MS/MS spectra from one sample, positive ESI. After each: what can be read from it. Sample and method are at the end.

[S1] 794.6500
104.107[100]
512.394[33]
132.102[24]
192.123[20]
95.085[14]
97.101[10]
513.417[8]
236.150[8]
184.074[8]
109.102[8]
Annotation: Tentative composition C47H88NO8+. RT 22.0 min.
Peak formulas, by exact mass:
  512.394 C29H54NO6+
  192.123 C8H18NO4+
  132.102 C6H14NO2+
  109.102 C8H13+
  104.107 C5H14NO+
  97.101 C7H13+
  95.085 C7H11+

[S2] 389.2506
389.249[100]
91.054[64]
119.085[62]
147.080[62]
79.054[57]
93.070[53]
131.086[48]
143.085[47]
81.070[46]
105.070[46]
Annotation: By mass alone: 143.085 C11H11+, 131.086 C10H11+, 119.085 C9H11+, 105.070 C8H9+, 93.070 C7H9+, 91.054 C7H7+, 81.070 C6H9+, 79.054 C6H7+. Possible markers: 91.054 (benzyl or tropylium). Candidate ion formulas, none certain: C24H37O2S+ 0.16; C18H38NaO7+ 0.12. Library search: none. RT 21.5 min.

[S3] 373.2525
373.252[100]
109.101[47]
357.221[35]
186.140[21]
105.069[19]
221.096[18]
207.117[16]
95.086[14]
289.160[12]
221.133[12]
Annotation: Candidate ion formulas, none certain: C27H33O+ 0.74. Under C27H33O+: fragments: 357.221 C26H29O+, 221.096 C16H13O+, 207.117 C16H15+, 109.101 C8H13+, 105.069 C8H9+, 95.086 C7H11+. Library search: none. RT 21.8 min.

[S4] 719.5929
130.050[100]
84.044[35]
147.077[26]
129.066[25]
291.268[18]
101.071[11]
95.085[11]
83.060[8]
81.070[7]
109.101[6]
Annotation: Tentative composition C43H79N2O6+. RT 21.9 min.
Candidates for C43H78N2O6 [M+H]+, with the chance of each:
  0.11 CCCCCCCCC=CCCCCCCCC(=O)OC(CCCCCCCC=CCCCCCCCC)CC(=O)NC(CCC(N)=O)C(=O)O (in silico)
  0.03 CCCCCCCCC=CCCCCCCCC(=O)OC(C=CCCCCCCCC)CCCCCCCCC(=O)NC(CCC(N)=O)C(=O)O (in silico)
  0.03 CCCCCCC=CCCCCCCCC(=O)OC(CCCC=CCCCCCCCC)CCCCCCCC(=O)NC(CCC(N)=O)C(=O)O (in silico)
  0.83 not listed
Peak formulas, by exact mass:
  291.268 C20H35O+
  147.077 C5H11N2O3+
  130.050 C5H8NO3+
  129.066 C5H9N2O2+
  109.101 C8H13+
  101.071 C4H9N2O+
  95.085 C7H11+
  84.044 C4H6NO+
  83.060 C4H7N2+
  81.070 C6H9+

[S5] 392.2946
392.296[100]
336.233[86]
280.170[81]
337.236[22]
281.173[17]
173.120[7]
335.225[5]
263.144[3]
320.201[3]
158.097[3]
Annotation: Ion C27H38NO+, likely [M+H]+ of C27H37NO; structure open. RT 21.7 min.
Peak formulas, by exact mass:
  392.296 precursor
  336.233 C23H30NO+
  280.170 C19H22NO+

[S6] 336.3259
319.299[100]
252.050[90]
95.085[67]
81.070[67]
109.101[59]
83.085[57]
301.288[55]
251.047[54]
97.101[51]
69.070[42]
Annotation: Tentatively the lipid FA 22:2 amide (C22H41NO, [M+H]+). RT 21.6 min.
Peak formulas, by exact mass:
  319.299 C22H39O+
  301.288 C22H37+
  109.101 C8H13+
  97.101 C7H13+
  95.085 C7H11+
  83.085 C6H11+
  81.070 C6H9+
  69.070 C5H9+

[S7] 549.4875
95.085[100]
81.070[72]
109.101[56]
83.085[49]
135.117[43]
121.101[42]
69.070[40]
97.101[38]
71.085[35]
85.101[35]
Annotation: Ion C35H65O4+, likely [M+H-H2O]+ of C35H66O5; structure open. Class: Glycerolipids. RT 21.6 min.
Peak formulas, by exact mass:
  135.117 C10H15+
  121.101 C9H13+
  109.101 C8H13+
  97.101 C7H13+
  95.085 C7H11+
  85.101 C6H13+
  83.085 C6H11+
  81.070 C6H9+
  71.085 C5H11+
  69.070 C5H9+

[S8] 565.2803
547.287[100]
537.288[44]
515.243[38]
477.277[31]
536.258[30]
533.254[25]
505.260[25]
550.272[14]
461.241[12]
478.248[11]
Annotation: Ion C34H37N4O4+, likely [M+H]+ of C34H36N4O4; structure open. RT 21.7 min.

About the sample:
Source given for the study: environmental samples
Instrument: Q Exactive
Preparation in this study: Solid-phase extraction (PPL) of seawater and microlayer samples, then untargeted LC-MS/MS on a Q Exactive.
Extract: solid-phase extraction (PPL)
Setting: seaspray mesocosm
Material: total organic matter
Data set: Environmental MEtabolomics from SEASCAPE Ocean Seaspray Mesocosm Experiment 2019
